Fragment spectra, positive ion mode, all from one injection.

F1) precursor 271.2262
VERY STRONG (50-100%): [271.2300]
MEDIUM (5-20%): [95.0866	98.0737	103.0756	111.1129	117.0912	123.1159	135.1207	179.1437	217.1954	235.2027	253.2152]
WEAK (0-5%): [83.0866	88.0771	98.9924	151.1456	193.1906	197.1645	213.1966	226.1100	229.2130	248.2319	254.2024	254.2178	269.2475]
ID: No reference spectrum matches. Formula: undetermined. Neutral losses: H2O to 253.2152, 3 H2O to 217.1954. Small ions: 95.0866 C7H11+, 83.0866 C6H11+. RT = 6.0 min

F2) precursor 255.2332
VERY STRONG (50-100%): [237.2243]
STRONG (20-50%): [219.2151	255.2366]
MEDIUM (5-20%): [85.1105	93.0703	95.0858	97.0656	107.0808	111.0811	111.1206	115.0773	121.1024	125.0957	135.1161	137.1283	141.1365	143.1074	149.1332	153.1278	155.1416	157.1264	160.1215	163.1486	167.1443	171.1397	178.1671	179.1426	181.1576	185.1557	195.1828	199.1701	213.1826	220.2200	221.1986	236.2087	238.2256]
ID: The ion is C16H31O2+. RT = 5.9 min

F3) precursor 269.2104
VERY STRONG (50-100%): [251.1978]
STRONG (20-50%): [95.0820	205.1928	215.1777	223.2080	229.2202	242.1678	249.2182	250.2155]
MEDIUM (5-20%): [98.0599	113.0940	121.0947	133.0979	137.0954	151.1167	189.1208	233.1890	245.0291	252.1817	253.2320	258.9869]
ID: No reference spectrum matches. Formula: undetermined. Neutral losses: 2 H2O to 233.1890, 3 H2O to 215.1777. RT = 5.8 min

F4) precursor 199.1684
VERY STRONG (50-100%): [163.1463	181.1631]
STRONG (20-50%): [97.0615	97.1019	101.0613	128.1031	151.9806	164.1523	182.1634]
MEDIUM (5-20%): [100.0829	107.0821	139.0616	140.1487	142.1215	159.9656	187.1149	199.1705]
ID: The ion is C12H23O2+. Some main peaks are unassigned, so the spectrum may be mixed. RT = 5.9 min

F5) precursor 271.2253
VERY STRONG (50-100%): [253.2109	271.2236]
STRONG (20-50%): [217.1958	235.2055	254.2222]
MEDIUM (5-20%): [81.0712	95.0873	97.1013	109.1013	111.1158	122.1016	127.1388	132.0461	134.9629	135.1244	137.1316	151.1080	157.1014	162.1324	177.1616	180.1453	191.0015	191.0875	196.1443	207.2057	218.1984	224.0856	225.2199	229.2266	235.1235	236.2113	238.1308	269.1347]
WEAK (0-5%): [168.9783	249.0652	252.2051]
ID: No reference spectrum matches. Formula: undetermined. Neutral losses: 2 H2O to 235.2055, CH2O2 to 225.2199. Small ions: 111.1158 C8H15+, 109.1013 C8H13+, 97.1013 C7H13+. RT = 5.9 min

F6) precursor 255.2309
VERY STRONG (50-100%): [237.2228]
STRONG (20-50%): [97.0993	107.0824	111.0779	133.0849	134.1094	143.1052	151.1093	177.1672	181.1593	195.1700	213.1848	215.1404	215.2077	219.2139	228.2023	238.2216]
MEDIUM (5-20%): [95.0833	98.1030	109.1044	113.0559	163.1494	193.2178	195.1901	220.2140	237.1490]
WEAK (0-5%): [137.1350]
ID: A weak lead: FA 16:1, C16H30O2, [M+H]+. Some main peaks are unassigned, so the spectrum may be mixed. RT = 5.8 min

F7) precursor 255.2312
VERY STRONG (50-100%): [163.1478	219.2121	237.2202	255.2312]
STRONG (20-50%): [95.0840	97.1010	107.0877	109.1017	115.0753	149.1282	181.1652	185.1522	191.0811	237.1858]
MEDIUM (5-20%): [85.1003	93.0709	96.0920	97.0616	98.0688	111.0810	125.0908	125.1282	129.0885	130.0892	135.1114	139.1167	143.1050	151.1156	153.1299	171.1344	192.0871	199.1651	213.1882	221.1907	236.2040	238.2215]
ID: The ion is C16H31O2+. Some main peaks are unassigned, so the spectrum may be mixed. RT = 5.8 min

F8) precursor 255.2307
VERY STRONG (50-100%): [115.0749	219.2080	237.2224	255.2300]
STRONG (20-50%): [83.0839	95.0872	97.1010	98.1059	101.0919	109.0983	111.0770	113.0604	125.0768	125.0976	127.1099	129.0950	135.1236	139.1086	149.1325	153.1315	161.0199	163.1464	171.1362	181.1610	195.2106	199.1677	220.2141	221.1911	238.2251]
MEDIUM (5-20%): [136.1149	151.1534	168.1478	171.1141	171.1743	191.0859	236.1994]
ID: The ion is C16H31O2+. Some main peaks are unassigned, so the spectrum may be mixed. RT = 5.8 min

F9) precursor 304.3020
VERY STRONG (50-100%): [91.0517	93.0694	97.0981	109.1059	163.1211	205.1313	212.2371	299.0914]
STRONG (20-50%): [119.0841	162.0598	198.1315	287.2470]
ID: The ion is C21H38N+. A better scan would help confirm this. RT = 5.9 min

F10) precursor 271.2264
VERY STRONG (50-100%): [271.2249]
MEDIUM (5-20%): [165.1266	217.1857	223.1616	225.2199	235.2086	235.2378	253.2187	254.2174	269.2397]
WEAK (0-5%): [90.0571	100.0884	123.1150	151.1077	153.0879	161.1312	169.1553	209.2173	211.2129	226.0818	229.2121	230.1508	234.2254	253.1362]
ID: Tentative composition C16H31O3+. RT = 5.9 min

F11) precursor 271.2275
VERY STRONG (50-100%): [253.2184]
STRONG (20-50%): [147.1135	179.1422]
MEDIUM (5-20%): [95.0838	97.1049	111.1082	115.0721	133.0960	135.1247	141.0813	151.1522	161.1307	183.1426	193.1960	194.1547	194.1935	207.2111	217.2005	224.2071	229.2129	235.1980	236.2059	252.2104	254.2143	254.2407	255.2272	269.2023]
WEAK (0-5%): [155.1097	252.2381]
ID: Tentative composition C16H31O3+. RT = 5.9 min

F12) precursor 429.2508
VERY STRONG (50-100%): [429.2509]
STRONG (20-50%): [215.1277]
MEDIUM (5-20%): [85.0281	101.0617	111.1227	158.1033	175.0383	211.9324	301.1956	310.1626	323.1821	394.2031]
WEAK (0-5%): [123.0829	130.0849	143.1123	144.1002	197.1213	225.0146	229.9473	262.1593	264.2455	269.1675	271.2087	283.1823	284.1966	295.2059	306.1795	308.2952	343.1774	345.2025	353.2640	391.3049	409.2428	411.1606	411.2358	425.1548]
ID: Tentative composition C19H41O8S+. A better scan would help confirm this. RT = 5.9 min

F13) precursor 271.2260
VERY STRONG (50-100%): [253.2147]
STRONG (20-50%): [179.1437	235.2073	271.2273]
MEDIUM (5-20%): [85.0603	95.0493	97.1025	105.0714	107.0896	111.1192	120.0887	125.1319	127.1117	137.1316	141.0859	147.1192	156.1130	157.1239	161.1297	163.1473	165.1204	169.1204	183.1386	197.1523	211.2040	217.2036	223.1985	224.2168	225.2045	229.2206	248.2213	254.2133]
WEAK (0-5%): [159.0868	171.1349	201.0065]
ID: C16H31O3+; most likely C16H30O3 as [M+H]+. No structure assigned. RT = 5.9 min

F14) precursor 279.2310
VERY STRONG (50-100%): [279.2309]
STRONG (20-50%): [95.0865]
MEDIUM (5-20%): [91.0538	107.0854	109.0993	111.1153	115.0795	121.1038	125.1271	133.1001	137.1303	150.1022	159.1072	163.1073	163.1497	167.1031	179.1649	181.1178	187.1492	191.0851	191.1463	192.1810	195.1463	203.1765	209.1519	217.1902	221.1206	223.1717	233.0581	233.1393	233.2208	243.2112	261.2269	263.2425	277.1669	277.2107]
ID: The ion is C18H31O2+. RT = 6.0 min

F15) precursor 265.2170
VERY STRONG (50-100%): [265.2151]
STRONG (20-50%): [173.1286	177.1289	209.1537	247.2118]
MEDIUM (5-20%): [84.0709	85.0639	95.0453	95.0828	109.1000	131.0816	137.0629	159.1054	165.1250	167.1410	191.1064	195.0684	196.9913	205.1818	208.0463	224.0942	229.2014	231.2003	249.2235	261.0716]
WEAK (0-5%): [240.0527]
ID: Tentative composition C17H29O2+. A better scan would help confirm this. Some main peaks are unassigned, so the spectrum may be mixed. RT = 5.9 min

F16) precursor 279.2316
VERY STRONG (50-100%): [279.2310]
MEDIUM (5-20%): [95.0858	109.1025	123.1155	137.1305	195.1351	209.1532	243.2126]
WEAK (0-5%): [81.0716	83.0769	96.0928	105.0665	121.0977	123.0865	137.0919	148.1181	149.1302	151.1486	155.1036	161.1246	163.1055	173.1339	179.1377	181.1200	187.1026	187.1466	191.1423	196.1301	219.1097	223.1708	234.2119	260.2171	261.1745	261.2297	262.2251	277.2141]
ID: The ion is C18H31O2+. A better scan would help confirm this. RT = 5.9 min

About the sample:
Source: Homo sapiens
Mass spectrometer: maXis
Preparation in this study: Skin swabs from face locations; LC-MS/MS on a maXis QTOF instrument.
Run details: treatment: no cleanser (washout, water only); time: end of washout, week 4; material: facial skin swab
Study: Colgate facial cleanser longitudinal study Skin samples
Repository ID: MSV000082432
